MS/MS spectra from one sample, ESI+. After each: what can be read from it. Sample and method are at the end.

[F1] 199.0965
peakList = {163.0752: (381, "C10H11O2+ loss of 2 H2O"), 151.0753: (401, "C9H11O2+ loss of CH4O2"), 135.0804: (245, "C9H11O+ loss of CH2O2 + H2O"), 128.9508: 410, 125.0598: (999, "C7H9O2+ loss of C3H6O2"), 123.0442: (211, "C7H7O2+ loss of C3H8O2"), 121.0649: (204, "C8H9O+ loss of C2H6O3"), 111.0443: (273, "C6H7O2+ loss of C4H8O2"), 95.0496: (262, "C6H7O+"), 57.0343: (210, "C3H5O+")}
ID: Tentatively Guaifenesin, COc1ccccc1OCC(O)CO (C10H14O4, [M+H]+). Likely class: Phenol ethers. Estimated probability 0.65. RT 2.7 min.
Structure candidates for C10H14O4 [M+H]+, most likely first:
Guaifenesin, COc1ccccc1OCC(O)CO (65%)
1-(2-methoxyphenoxy)propane-1,1-diol, CCC(O)(O)Oc1ccccc1OC (4%)
1-(2-methoxyphenoxy)propane-1,2-diol, COc1ccccc1OC(O)C(C)O (4%)
other (27%)

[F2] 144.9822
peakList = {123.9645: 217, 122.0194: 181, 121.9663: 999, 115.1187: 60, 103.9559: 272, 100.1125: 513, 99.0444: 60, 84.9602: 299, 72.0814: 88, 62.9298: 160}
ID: Reads as inorganic or metal-containing ion. A better scan would help confirm this. Estimated probability 0.78. RT 2.4 min.

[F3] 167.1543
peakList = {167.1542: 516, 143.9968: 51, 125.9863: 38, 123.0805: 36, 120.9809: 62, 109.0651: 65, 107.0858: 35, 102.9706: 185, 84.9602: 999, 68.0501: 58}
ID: Composition C10H19N2+; not identified further. This ion alone may not settle the call. Much of the strong signal is not assigned to this ion. RT 2.5 min.

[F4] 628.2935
peakList = {250.1158: 195, 249.1119: (999, "C14H17O4+"), 129.1025: (166, "C6H13N2O+"), 120.0809: (132, "C8H10N+"), 86.0969: (273, "C5H12N+"), 84.0813: (295, "C5H10N+"), 84.0450: (134, "C4H6NO+"), 72.0814: (388, "C4H10N+"), 70.0658: (418, "C4H8N+"), 56.0503: (106, "C3H6N+")}
ID: Best ion formula, uncertain: C26H50N3O10S2+. This ion alone may not settle the call. Estimated probability 0.52. RT 2.7 min.

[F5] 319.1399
peakList = {302.1136: (224, "C15H16N3O4+ loss of NH3"), 285.0870: 355, 284.1025: (137, "C15H14N3O3+ loss of H2O + NH3"), 243.0765: (221, "C13H11N2O3+ loss of C2H8N2O"), 205.0971: (163, "C11H13N2O2+"), 189.0738: 150, 188.0705: (999, "C11H10NO2+"), 131.0685: 124, 130.0651: (472, "C9H8N+"), 87.0559: (135, "C3H7N2O+")}
ID: Likely Asn-Trp, NC(=O)CC(N)C(=O)NC(Cc1c[nH]c2ccccc12)C(=O)O or a close isomer (C15H18N4O4, [M+H]+). Likely class: Carboxylic acids and derivatives. Estimated probability 0.71. RT 1.9 min.
Structure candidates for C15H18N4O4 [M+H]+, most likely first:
Asn-Trp, NC(=O)CC(N)C(=O)NC(Cc1c[nH]c2ccccc12)C(=O)O (71%)
other (29%)

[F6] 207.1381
peakList = {207.1378: (476, "C13H19O2+ precursor"), 184.9695: 130, 150.0993: 91, 149.0961: (999, "C10H13O+ loss of C3H6O"), 123.0807: (188, "C8H11O+ loss of C5H8O"), 121.1013: (145, "C9H13+ loss of C4H6O2"), 109.0650: (160, "C7H9O+ loss of C6H10O"), 107.0859: (270, "C8H11+"), 95.0860: (371, "C7H11+"), 84.9602: 283}
ID: C13H19O2+; most likely C13H18O2 as [M+H]+. No structure assigned. Estimated probability 0.88. RT 2.3 min.
Structure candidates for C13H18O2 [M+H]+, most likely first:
3,5,5-trimethyl-4-[(E)-3-oxobut-1-enyl]cyclohex-3-en-1-one, CC(=O)C=CC1=C(C)CC(=O)CC1(C)C (7%)
4-Oxo-b-ionone, CC(=O)C=CC1=C(C)C(=O)CCC1(C)C (3%)
other (90%)

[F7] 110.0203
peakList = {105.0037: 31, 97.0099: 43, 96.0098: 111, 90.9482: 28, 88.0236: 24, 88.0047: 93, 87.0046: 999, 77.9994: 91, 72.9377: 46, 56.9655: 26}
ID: Probably not a sample metabolite as such: magnesium adduct ion, MgC2H4N3O+. A better scan would help confirm this. Estimated probability 0.89. RT 2.9 min.

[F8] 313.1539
peakList = {259.1352: 180, 209.1170: (326, "C12H17O3+"), 151.0390: (164, "C8H7O3+"), 141.0911: (152, "C8H13O2+"), 133.0858: 435, 120.0808: (242, "C8H10N+"), 99.0445: (138, "C5H7O2+"), 89.0602: 999, 80.0551: 167, 73.0291: (214, "C3H5O2+")}
ID: Likely Phe-Phe, NC(Cc1ccccc1)C(=O)NC(Cc1ccccc1)C(=O)O or a close isomer (C18H20N2O3, [M+H]+). Likely class: Carboxylic acids and derivatives. A better scan would help confirm this. Estimated probability 0.70. RT 2.8 min.
Structure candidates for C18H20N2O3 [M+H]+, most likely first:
Phe-Phe, NC(Cc1ccccc1)C(=O)NC(Cc1ccccc1)C(=O)O (70%)
other (30%)

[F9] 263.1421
peakList = {263.1420: (96, "C11H23N2O3S+ precursor"), 215.1389: (81, "C10H19N2O3+ loss of CH4S"), 164.9298: 159, 164.9204: 99, 132.1020: (79, "C6H14NO2+"), 120.0809: (84, "C8H10N+"), 104.0532: (999, "C4H10NS+"), 86.0969: (85, "C5H12N+"), 61.0114: (81, "C2H5S+"), 56.0503: (501, "C3H6N+")}
ID: C11H23N2O3S+; most likely C11H22N2O3S as [M+H]+. No structure assigned. Likely class: Carboxylic acids and derivatives. Estimated probability 0.95. RT 1.9 min.
Structure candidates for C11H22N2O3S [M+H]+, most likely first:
methionylisoleucine, CCC(C)C(NC(=O)C(N)CCSC)C(=O)O (30%)
Met-Leu, CSCCC(N)C(=O)NC(CC(C)C)C(=O)O (17%)
other (53%)

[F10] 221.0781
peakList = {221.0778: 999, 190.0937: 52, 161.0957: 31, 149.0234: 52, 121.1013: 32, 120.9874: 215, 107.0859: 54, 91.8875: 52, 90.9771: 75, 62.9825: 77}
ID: Composition C10H14NaO4+; not identified further. This ion alone may not settle the call. RT 2.7 min.

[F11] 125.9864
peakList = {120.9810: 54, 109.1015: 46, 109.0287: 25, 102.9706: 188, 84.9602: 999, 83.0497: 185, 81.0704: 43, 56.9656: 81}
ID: Probably not a sample metabolite as such: calcium adduct ion, CaC3H4NO2+. Estimated probability 0.65. RT 2.5 min.

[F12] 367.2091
peakList = {367.2087: (999, "C18H32NaO6+ precursor"), 351.2144: 61, 349.1983: (94, "C18H30NaO5+ loss of H2O"), 309.1668: (40, "C15H26NaO5+ loss of C3H6O"), 291.1581: 30, 277.8191: 30, 143.1065: (64, "C8H15O2+"), 99.0443: (37, "C5H7O2+"), 95.0859: (50, "C7H11+"), 91.8880: 70}
ID: Best ion formula, uncertain: C18H32NaO6+. Estimated probability 0.75. RT 2.9 min.

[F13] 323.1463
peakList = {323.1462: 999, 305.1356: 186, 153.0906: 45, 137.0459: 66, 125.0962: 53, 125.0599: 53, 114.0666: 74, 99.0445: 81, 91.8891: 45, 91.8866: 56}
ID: Precursor loses H2O to 305.1356. Ranked ion formulas (unconfirmed): C13H19N6O4+ (59% of fragment height). If right, neutral C13H18N6O4, [M+H]+. If C13H19N6O4+: assigned ions: 305.1356 C13H17N6O3+, 153.0906 C9H13O2+, 137.0459 C5H5N4O+, 125.0962 C8H13O+, 125.0599 C7H9O2+, 114.0666 C4H8N3O+, 99.0445 C5H7O2+. RT 2.7 min.

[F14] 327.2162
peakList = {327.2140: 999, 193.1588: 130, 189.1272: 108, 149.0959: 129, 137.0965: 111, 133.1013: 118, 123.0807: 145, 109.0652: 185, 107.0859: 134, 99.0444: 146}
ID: By mass alone: 149.0959 C10H13O+, 137.0965 C9H13O+, 133.1013 C10H13+, 123.0807 C8H11O+, 109.0652 C7H9O+, 107.0859 C8H11+, 99.0444 C5H7O2+. RT 2.7 min.

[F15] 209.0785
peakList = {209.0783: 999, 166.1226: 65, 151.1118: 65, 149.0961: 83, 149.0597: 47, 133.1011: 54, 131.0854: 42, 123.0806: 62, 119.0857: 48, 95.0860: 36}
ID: By mass alone: 123.0806 C8H11O+, 95.0860 C7H11+. RT 2.4 min.

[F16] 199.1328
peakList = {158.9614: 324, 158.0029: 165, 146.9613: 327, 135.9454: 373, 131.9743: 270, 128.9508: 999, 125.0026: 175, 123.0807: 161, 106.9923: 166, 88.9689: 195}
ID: Best ion formula, uncertain: C11H19O3+. A better scan would help confirm this. Much of the strong signal is not assigned to this ion. RT 2.5 min.

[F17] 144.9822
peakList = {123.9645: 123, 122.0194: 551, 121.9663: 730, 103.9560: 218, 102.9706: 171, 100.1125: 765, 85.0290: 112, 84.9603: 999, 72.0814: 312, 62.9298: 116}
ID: Reads as inorganic or metal-containing ion. Estimated probability 0.80. RT 1.9 min.

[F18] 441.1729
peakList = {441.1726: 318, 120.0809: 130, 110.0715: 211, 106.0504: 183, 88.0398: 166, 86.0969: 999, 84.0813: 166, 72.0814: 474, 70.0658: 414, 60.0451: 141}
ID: By mass alone: 120.0809 C8H10N+, 110.0715 C5H8N3+, 106.0504 C3H8NO3+, 88.0398 C3H6NO2+, 86.0969 C5H12N+, 84.0813 C5H10N+. RT 2.3 min.

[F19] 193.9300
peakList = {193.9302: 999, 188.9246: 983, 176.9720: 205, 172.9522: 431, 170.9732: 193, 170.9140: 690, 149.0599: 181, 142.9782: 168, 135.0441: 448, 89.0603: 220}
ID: Reads as inorganic or metal-containing ion. Estimated probability 0.80. RT 1.8 min.

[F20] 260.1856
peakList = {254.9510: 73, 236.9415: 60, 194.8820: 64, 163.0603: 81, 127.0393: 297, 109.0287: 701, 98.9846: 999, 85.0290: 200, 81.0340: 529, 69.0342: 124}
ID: By mass alone: 85.0290 C4H5O2+. RT 1.8 min.

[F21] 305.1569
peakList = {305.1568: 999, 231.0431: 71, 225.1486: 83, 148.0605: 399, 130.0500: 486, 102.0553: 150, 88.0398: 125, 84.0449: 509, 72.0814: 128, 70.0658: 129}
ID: By mass alone: 130.0500 C5H8NO3+, 102.0553 C4H8NO2+, 88.0398 C3H6NO2+, 84.0449 C4H6NO+. RT 1.9 min.

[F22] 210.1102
peakList = {210.1101: (999, "C9H17NNaO3+ precursor"), 194.1150: 814, 153.0909: (552, "C9H13O2+ loss of H4NNaO"), 151.1118: 294, 149.0597: 443, 133.1013: 326, 119.0857: (390, "C9H11+ loss of H6NNaO3"), 109.0649: (262, "C7H9O+"), 99.0444: (582, "C5H7O2+"), 71.0498: (375, "C4H7O+")}
ID: Best ion formula, uncertain: C9H17NNaO3+. This ion alone may not settle the call. Estimated probability 0.78. RT 2.5 min.

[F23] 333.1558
peakList = {316.1288: (201, "C16H18N3O4+ loss of NH3"), 315.1449: (547, "C16H19N4O3+ loss of H2O"), 270.1234: (209, "C15H16N3O2+ loss of CH5NO2"), 188.0706: (425, "C11H10NO2+"), 168.0735: 167, 167.0703: (963, "C9H11O3+"), 137.0597: (999, "C8H9O2+"), 130.0652: (326, "C9H8N+"), 84.0449: (122, "C4H6NO+"), 83.0609: (293, "C4H7N2+")}
ID: [M+H]+ of C16H20N4O4; a weak lead is Glutaminyl-tryptophan, NC(=O)CCC(N)C(=O)NC(Cc1c[nH]c2ccccc12)C(=O)O or something close to it. Estimated probability 0.64. RT 1.9 min.
Structure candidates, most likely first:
Glutaminyl-tryptophan, NC(=O)CCC(N)C(=O)NC(Cc1c[nH]c2ccccc12)C(=O)O as [M+H]+ (64%)
NC(=O)C(N)CCC(=O)NC(Cc1c[nH]c2ccccc12)C(=O)O as [M+H]+ (4%)
PyroGlu-Trp, O=C1CCC(C(=O)NC(Cc2c[nH]c3ccccc23)C(=O)O)N1 as [M+NH4]+ (3%)
other (29%)

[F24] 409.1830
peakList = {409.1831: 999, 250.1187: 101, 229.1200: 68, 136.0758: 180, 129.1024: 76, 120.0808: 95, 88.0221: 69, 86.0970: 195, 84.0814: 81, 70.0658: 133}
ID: Precursor loses C6H12O6 to 229.1200. By mass alone: 136.0758 C8H10NO+, 129.1024 C6H13N2O+, 120.0808 C8H10N+, 86.0970 C5H12N+, 84.0814 C5H10N+. RT 2.4 min.

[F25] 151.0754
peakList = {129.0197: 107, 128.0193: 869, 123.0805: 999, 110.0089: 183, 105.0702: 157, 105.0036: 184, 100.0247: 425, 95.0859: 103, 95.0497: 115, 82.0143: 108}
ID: Composition C9H11O2+; not identified further. Much of the strong signal is not assigned to this ion. RT 2.3 min.

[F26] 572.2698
peakList = {405.1904: (127, "C22H29O7+"), 387.1798: 48, 355.1538: 84, 193.0859: (208, "C11H13O3+"), 181.0858: (90, "C10H13O3+"), 168.0736: 81, 167.0702: (999, "C9H11O3+"), 163.0752: (206, "C10H11O2+"), 161.0596: (57, "C10H9O2+"), 151.0754: (56, "C9H11O2+")}
ID: [M+NH4]+ of C27H38O12; a weak lead is Ssioriside, COc1cc(CC(CO)C(COC2OCC(O)C(O)C2O)Cc2cc(OC)c(O)c(OC)c2)cc(OC)c1O or something close to it. Likely class: Lignan glycosides. Estimated probability 0.69. RT 2.9 min.
Structure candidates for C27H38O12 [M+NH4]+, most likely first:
Ssioriside, COc1cc(CC(CO)C(COC2OCC(O)C(O)C2O)Cc2cc(OC)c(O)c(OC)c2)cc(OC)c1O (69%)
other (31%)

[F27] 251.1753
peakList = {207.1210: 153, 206.1175: (999, "C12H16NO2+ loss of C2H7N"), 191.1044: 206, 133.1013: (137, "C10H13+"), 117.0912: (143, "C6H13O2+"), 109.0651: (136, "C7H9O+"), 105.0701: (195, "C8H9+"), 99.0445: (271, "C5H7O2+"), 86.0606: (353, "C4H8NO+"), 59.0499: (962, "C3H7O+")}
ID: Tentatively rivastigmine, CCN(C)C(=O)Oc1cccc(C(C)N(C)C)c1 (C14H22N2O2, [M+H]+). Likely class: Benzene and substituted derivatives. Estimated probability 0.56. RT 2.7 min.
Structure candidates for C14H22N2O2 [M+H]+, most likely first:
rivastigmine, CCN(C)C(=O)Oc1cccc(C(C)N(C)C)c1 (56%)
other (44%)

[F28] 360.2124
peakList = {247.1287: (121, "C10H19N2O5+"), 229.1182: (306, "C10H17N2O4+"), 201.1232: (329, "C9H17N2O3+"), 183.1129: (89, "C9H15N2O2+"), 132.1020: (127, "C6H14NO2+"), 127.0753: (48, "C7H11O2+"), 95.0496: (50, "C6H7O+"), 86.0970: (999, "C5H12N+"), 74.0971: (60, "C4H12N+"), 72.0814: (53, "C4H10N+")}
ID: [M+H]+ of C16H29N3O6; a weak lead is Leu-Asp-Ile, CCC(C)C(NC(=O)C(CC(=O)O)NC(=O)C(N)CC(C)C)C(=O)O or something close to it. Estimated probability 0.51. RT 2.6 min.
Structure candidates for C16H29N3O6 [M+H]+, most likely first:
Ile-Asp-Ile, CCC(C)C(N)C(=O)NC(CC(=O)O)C(=O)NC(C(=O)O)C(C)CC (13%)
Leu-Asp-Ile, CCC(C)C(NC(=O)C(CC(=O)O)NC(=O)C(N)CC(C)C)C(=O)O (8%)
Ile-Asp-Leu, CCC(C)C(N)C(=O)NC(CC(=O)O)C(=O)NC(CC(C)C)C(=O)O (6%)
Leu-Asp-Leu, CC(C)CC(N)C(=O)NC(CC(=O)O)C(=O)NC(CC(C)C)C(=O)O (6%)
other (67%)

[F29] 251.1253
peakList = {251.1252: (999, "C12H20NaO4+ precursor"), 210.1109: 8, 193.0836: (28, "C9H14NaO3+ loss of C3H6O"), 192.1015: 7, 153.0907: (8, "C9H13O2+ loss of C3H7NaO2"), 109.0651: (8, "C7H9O+"), 95.0496: (6, "C6H7O+"), 93.0703: (7, "C7H9+"), 81.0703: (9, "C6H9+"), 77.9021: 6}
ID: Best ion formula, uncertain: C12H20NaO4+. Estimated probability 0.57. RT 2.3 min.

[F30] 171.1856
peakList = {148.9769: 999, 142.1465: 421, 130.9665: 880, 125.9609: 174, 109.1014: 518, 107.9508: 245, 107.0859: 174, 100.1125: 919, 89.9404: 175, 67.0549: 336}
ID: C10H23N2+; most likely C10H22N2 as [M+H]+. No structure assigned. Much of the strong signal is not assigned to this ion. RT 2.1 min.

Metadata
Source: Homo sapiens
MS platform: Q Exactive
Study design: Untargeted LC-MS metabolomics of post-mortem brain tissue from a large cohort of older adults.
Material: brain tissue
Dataset: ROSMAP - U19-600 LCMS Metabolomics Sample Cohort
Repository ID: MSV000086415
